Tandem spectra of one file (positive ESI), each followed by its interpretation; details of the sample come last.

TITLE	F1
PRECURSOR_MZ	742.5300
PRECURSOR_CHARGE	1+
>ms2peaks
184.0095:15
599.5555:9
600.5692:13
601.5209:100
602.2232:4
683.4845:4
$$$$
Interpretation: Tentative composition C39H78NNaO8P+. A better scan would help confirm this. tR 39.6 min.

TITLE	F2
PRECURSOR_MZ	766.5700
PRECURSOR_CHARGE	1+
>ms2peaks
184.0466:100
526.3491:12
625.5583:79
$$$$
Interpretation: Tentative composition C44H81NO7P+. A better scan would help confirm this. tR 41.7 min.

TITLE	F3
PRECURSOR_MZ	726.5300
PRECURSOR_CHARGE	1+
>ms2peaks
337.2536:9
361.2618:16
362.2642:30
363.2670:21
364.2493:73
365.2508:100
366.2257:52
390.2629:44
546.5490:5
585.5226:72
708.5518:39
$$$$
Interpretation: Tentative composition C41H75NO7P+. The selected precursor is its M+2 isotope peak. tR 43.6 min.

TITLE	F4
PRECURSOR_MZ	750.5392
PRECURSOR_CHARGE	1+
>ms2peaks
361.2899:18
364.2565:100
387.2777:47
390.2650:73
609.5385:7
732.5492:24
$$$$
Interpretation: Composition C43H77NO7P+; not identified further. A better scan would help confirm this. tR 43.3 min.

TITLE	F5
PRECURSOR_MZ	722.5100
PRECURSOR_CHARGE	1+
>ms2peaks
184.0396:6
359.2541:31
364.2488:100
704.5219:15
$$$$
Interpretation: Tentative composition C41H73NO7P+. A better scan would help confirm this. tR 39.9 min.

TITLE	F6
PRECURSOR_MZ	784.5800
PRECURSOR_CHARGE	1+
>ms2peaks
184.0352:44 C4H11NO5P+
599.6083:3
600.5435:16 C36H75NO3P+ (loss of C8H8O5)
601.5219:13
723.5690:8
724.5367:100 C42H77O7P+•
725.5263:79
726.2072:4
$$$$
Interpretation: Tentatively the lipid PC 36:3 (C44H82NO8P, [M+H]+). A better scan would help confirm this. tR 43.1 min.

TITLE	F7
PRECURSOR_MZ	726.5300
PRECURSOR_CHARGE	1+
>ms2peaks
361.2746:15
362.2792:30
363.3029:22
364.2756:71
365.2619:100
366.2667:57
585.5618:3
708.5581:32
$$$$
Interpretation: Tentative composition C41H75NO7P+. The selected precursor is its M+2 isotope peak. tR 42.6 min.

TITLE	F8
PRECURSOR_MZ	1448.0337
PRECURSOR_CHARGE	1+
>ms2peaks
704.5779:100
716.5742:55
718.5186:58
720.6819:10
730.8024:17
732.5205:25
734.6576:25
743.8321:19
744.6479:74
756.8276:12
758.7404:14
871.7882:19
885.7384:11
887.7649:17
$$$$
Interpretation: Tentative composition C82H149N2O14P2+. This ion alone may not settle the call. Much of the strong signal is not assigned to this ion. tR 43.0 min.

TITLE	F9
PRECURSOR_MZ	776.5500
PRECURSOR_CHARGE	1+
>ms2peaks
184.0248:7
387.2823:39
390.2625:100 C23H36NO4+
416.2878:5
635.5466:8
758.5859:14
$$$$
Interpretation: Tentative composition C45H79NO7P+. Class: Glycerophospholipids. A better scan would help confirm this. tR 44.4 min.

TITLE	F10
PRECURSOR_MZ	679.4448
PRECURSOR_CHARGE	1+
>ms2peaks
184.0722:11
399.1334:8 C22H24O5P+
455.1953:50 C26H32O5P+
459.2620:3
511.2580:100 C30H40O5P+ (loss of C12H24)
567.3201:79 C34H48O5P+ (loss of C8H16)
623.3818:85 C38H56O5P+ (loss of C4H8)
679.4443:38 C42H64O5P+ (precursor)
$$$$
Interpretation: C42H64O5P+; most likely C42H63O5P as [M+H]+. No structure assigned. Class: Organic phosphoric acids and derivatives. tR 40.9 min.

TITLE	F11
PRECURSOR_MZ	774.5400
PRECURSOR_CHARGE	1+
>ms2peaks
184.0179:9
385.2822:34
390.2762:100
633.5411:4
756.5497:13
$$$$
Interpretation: Tentative composition C45H77NO7P+. A better scan would help confirm this. tR 41.4 min.

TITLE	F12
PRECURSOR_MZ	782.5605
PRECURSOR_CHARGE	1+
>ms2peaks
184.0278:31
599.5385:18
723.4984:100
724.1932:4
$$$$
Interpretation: Tentative composition C42H82NNaO8P+. A better scan would help confirm this. tR 44.4 min.

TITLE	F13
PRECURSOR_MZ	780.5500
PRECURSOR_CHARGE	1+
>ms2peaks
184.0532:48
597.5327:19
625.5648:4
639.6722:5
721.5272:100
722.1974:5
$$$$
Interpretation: Tentative composition C44H79NO8P+. A better scan would help confirm this. Much of the strong signal is not assigned to this ion. tR 37.6 min.

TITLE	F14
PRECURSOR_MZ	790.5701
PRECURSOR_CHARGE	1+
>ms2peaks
184.0152:100 C7H7NO3P+
480.3845:4
550.4288:15
605.5818:14 C40H77O3+ (loss of C6H4NO4P)
649.5485:47
$$$$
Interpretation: Tentative composition C46H81NO7P+. tR 39.8 min.

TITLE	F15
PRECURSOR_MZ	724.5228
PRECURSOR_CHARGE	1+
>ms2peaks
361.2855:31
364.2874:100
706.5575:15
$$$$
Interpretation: Tentative composition C41H75NO7P+. Class: Glycerophospholipids. A better scan would help confirm this. tR 44.0 min.

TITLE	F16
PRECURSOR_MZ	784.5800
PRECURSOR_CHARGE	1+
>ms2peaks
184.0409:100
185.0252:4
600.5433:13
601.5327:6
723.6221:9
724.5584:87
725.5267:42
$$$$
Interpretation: Tentative composition C44H83NO8P+. tR 44.2 min.

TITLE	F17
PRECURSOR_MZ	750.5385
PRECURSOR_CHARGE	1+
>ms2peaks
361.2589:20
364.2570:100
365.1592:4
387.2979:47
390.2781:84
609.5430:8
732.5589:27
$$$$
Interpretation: Composition C43H77NO7P+; not identified further. A better scan would help confirm this. tR 44.3 min.

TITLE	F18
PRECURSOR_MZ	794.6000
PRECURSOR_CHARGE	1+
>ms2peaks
184.0282:100 C8H9O3P+•
184.9954:22
186.0232:5
652.6030:6
653.5912:45
735.5234:12
$$$$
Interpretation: Tentative composition C46H85NO7P+. A better scan would help confirm this. tR 40.4 min.

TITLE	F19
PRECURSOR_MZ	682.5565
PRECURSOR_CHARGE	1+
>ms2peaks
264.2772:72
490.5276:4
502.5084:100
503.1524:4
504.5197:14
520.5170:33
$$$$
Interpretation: Reads as inorganic or metal-containing ion. tR 38.5 min.

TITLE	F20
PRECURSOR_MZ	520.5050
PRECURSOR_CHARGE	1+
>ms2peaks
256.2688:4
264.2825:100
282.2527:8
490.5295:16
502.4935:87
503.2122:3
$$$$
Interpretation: Composition C34H66NO2+; not identified further. A better scan would help confirm this. tR 44.0 min.

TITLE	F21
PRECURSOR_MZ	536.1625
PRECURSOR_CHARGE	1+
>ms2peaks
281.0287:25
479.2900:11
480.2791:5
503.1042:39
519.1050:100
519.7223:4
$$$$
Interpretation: Reads as siloxane background ion. A better scan would help confirm this. tR 42.0 min.

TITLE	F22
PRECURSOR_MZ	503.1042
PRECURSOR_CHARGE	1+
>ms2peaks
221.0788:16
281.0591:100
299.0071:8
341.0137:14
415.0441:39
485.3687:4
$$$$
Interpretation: Reads as siloxane background ion. A better scan would help confirm this. tR 41.4 min.

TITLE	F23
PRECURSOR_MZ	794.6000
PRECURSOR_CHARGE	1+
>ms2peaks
184.0373:63
651.6175:5
652.6313:17
653.5862:100 C44H77O3+ (loss of C2H8NO4P)
654.2853:4
$$$$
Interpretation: Tentative composition C46H85NO7P+. A better scan would help confirm this. tR 44.5 min.

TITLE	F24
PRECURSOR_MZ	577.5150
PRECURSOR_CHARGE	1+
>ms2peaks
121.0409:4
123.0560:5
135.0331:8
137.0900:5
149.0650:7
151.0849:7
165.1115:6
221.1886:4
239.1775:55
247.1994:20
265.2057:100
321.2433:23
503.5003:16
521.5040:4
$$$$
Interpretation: Composition C37H69O4+; not identified further. A better scan would help confirm this. tR 44.6 min.

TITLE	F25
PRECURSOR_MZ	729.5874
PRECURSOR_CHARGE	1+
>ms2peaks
184.0393:100 C11H6NO2+
588.5508:14
670.4769:16
711.6047:14
$$$$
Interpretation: C41H82N2O6P+; most likely C41H81N2O6P as [M+H]+. No structure assigned. A better scan would help confirm this. tR 38.0 min.

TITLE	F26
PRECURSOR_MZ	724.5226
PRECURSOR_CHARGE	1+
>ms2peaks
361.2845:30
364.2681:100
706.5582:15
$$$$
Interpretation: Tentative composition C41H75NO7P+. tR 42.9 min.

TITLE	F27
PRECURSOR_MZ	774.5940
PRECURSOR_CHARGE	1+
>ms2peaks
184.0489:100
198.0709:8
385.2735:18 C25H37O3+
390.2781:52 C27H36NO+
633.6257:5
731.5618:12
756.5944:7
$$$$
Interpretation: Tentative composition C43H85NO8P+. A better scan would help confirm this. tR 44.2 min.

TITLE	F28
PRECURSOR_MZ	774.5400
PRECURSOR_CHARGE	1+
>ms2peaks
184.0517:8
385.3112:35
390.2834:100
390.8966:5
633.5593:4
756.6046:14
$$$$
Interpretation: Tentative composition C45H77NO7P+. A better scan would help confirm this. tR 42.5 min.

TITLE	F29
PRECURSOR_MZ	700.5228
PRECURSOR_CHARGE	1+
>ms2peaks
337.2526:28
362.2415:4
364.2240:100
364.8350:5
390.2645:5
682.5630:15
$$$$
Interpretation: Tentative composition C39H75NO7P+. A better scan would help confirm this. tR 43.6 min.

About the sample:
Organism or sample type: Homo sapiens
Acquired on: LTQ Orbitrap Velos
Preparation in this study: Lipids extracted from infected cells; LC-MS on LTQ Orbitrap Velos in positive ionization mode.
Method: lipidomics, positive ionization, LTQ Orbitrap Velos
Dose: MOI 5
Material: cells
Strain: 2B4
Treatment: icSARS-CoV infection
Time: 48 h post-infection
Title: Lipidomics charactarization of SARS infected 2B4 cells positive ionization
